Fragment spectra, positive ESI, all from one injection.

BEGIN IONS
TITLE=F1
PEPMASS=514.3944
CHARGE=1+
55.0550 18 C4H7+
57.0706 37 C4H9+
59.0499 100 C3H7O+
64.9781 17
73.0655 10 C4H9O+
80.9483 14
83.0860 14 C6H11+
85.0133 7
87.0809 13 C5H11O+
89.0602 86 C4H9O2+
90.9772 17
101.0965 28 C6H13O+
103.0755 38 C5H11O2+
131.1064 11 C7H15O2+
145.1223 37 C8H17O2+
147.1015 12 C7H15O3+
159.1378 37 C9H19O2+
160.1415 11
203.1638 21 C11H23O3+
336.8605 8
409.9934 9
422.0928 8
END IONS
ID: Best ion formula, uncertain: C25H56NO9+. Estimated probability 0.58. tR 275 s.

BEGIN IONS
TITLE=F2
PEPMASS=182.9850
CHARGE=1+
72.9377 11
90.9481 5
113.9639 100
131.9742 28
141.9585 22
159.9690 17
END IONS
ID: Likely inorganic or metal-containing ion. Estimated probability 0.80. tR 281 s.

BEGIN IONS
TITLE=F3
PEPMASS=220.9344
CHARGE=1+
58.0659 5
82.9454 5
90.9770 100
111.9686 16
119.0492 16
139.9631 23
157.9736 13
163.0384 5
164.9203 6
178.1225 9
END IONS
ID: Likely inorganic or metal-containing ion. Estimated probability 0.80. tR 280 s.

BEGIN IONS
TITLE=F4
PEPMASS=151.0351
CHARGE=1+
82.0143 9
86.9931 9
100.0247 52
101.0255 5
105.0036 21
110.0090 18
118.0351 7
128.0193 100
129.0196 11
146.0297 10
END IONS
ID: Probably not a sample metabolite as such: magnesium adduct ion, MgC5H7N2O2+. Estimated probability 0.79. tR 274 s.

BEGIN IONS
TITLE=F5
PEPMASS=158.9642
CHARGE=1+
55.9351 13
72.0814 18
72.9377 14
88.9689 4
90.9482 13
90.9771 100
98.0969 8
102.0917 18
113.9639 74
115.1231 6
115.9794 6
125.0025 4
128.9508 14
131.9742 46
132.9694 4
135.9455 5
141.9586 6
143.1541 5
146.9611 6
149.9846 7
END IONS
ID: Likely inorganic or metal-containing ion. Estimated probability 0.80. tR 270 s.

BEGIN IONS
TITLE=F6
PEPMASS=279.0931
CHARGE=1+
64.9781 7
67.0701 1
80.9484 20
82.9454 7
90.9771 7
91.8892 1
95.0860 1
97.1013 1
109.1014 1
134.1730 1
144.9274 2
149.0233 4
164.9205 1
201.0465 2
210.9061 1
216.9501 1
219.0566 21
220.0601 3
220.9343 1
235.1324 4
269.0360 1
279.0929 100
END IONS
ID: Composition C18H16OP+; not identified further. A better scan would help confirm this. tR 283 s.

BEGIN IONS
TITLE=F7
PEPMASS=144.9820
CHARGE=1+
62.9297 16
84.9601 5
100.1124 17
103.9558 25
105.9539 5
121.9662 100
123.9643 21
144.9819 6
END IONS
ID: Likely inorganic or metal-containing ion. Estimated probability 0.80. tR 279 s.

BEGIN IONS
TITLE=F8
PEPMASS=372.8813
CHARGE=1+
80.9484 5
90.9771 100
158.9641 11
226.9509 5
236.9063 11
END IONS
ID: Likely inorganic or metal-containing ion. Estimated probability 0.80. tR 277 s.

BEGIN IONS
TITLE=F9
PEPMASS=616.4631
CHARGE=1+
55.0550 10 C4H7+
57.0706 23 C4H9+
59.0499 100 C3H7O+
66.9885 5
73.0290 6 C3H5O2+
81.9708 5
87.0808 10 C5H11O+
89.0602 63 C4H9O2+
101.0965 33 C6H13O+
103.0756 31 C5H11O2+
108.0525 6
115.1122 6 C7H15O+
131.1067 10 C7H15O2+
145.1220 17 C8H17O2+
159.1378 49 C9H19O2+
411.6994 7
END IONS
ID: [M+NH4]+ of C30H62O11; a weak lead is CCCCCCCCCCOCCOCCOCCOCCOCCOCCOCCOCCOCCOCCO or something close to it. Likely class: Organooxygen compounds. Estimated probability 0.51. tR 289 s.

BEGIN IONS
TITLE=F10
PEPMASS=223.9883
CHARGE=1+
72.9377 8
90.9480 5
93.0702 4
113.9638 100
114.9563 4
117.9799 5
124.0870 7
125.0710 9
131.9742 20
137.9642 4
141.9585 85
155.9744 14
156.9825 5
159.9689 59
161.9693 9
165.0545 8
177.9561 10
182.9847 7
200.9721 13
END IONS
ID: Likely inorganic or metal-containing ion. Estimated probability 0.80. tR 291 s.

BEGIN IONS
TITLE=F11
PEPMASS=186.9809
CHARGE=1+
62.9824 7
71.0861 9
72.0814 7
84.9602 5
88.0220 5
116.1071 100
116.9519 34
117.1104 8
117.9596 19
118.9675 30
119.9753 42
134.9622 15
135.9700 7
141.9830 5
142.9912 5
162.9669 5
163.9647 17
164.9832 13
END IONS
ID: Likely inorganic or metal-containing ion. Estimated probability 0.65. tR 289 s.

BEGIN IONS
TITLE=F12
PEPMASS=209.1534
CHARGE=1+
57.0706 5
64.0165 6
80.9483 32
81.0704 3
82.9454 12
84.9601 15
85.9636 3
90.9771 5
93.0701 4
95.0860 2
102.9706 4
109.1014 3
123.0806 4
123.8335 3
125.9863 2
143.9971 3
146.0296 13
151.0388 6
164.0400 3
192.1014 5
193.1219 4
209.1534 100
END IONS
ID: Composition C13H21O2+; not identified further. A better scan would help confirm this. tR 277 s.

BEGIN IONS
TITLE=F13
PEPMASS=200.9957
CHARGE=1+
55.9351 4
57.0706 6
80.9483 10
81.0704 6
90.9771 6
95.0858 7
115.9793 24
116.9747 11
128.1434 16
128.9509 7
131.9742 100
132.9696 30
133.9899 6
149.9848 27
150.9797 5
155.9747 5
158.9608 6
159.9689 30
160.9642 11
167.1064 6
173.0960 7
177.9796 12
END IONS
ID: Likely inorganic or metal-containing ion. Estimated probability 0.80. tR 270 s.

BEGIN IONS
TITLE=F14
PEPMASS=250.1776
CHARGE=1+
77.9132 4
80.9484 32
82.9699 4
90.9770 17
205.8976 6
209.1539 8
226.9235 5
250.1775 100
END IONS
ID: Composition C13H25NNaO2+; not identified further. This ion alone may not settle the call. tR 269 s.

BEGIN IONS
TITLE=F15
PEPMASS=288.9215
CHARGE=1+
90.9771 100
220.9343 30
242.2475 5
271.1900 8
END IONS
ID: Likely inorganic or metal-containing ion. Estimated probability 0.80. tR 273 s.

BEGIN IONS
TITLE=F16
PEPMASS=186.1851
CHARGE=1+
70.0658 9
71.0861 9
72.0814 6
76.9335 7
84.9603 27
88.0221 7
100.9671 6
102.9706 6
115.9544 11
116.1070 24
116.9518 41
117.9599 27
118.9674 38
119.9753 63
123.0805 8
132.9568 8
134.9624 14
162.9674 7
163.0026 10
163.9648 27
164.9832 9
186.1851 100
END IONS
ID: Best ion formula, uncertain: C11H24NO+. Some main peaks are unassigned, so the spectrum may be mixed. tR 285 s.

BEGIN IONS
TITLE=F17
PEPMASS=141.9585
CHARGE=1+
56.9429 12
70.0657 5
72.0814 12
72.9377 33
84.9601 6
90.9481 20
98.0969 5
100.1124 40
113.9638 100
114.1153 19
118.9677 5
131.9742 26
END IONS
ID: Likely inorganic or metal-containing ion. Estimated probability 0.80. tR 273 s.

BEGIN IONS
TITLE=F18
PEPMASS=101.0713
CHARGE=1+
56.9655 5
59.0611 100 C2H7N2+ loss of C2H2O
60.0451 23 C2H6NO+ loss of C2H3N
61.0403 4
101.0712 5 precursor
END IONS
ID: Likely formula C4H8N2O ([M+H]+, ion C4H9N2O+). Estimated probability 0.80. tR 290 s.
Structure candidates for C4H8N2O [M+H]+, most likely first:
N-(1-aminoethenyl)acetamide, C=C(N)NC(C)=O, p=0.19
N-(methyliminomethyl)acetamide, CN=CNC(C)=O, p=0.07
other, p=0.74

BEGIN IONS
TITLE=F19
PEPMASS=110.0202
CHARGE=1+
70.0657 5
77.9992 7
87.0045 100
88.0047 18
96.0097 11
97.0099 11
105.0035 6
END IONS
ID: Probably not a sample metabolite as such: magnesium adduct ion, MgC2H4N3O+. Estimated probability 0.91. tR 285 s.

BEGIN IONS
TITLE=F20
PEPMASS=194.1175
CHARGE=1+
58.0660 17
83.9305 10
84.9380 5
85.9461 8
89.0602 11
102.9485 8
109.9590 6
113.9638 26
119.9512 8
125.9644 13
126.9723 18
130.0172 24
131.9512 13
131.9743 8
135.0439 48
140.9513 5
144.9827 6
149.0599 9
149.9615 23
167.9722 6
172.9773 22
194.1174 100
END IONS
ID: Composition C11H16NO2+; not identified further. A better scan would help confirm this. tR 274 s.

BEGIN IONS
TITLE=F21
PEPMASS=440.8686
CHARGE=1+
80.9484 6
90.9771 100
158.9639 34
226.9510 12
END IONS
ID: Likely inorganic or metal-containing ion. Estimated probability 0.80. tR 281 s.

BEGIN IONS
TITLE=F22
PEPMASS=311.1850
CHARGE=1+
57.0706 18 C4H9+
80.9483 8
82.9454 8
84.9601 7
90.9771 11
96.9222 11
106.9509 10
128.9534 6
153.0544 10 C8H9O3+
156.0768 6
164.9201 8
181.1220 8 C11H17O2+
209.1171 100 C12H17O3+
210.1202 11
230.8892 7
237.1116 86 C13H17O4+ loss of C4H10O
238.1153 18
248.9003 13
255.1228 26 C13H19O5+ loss of C4H8
266.9108 11
269.1121 18
311.1841 12 precursor
END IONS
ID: Best ion formula, uncertain: C17H27O5+. This ion alone may not settle the call. Estimated probability 0.63. tR 272 s.

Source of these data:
Species: Homo sapiens
Instrument: Q Exactive
Sample: material: blood plasma
Title: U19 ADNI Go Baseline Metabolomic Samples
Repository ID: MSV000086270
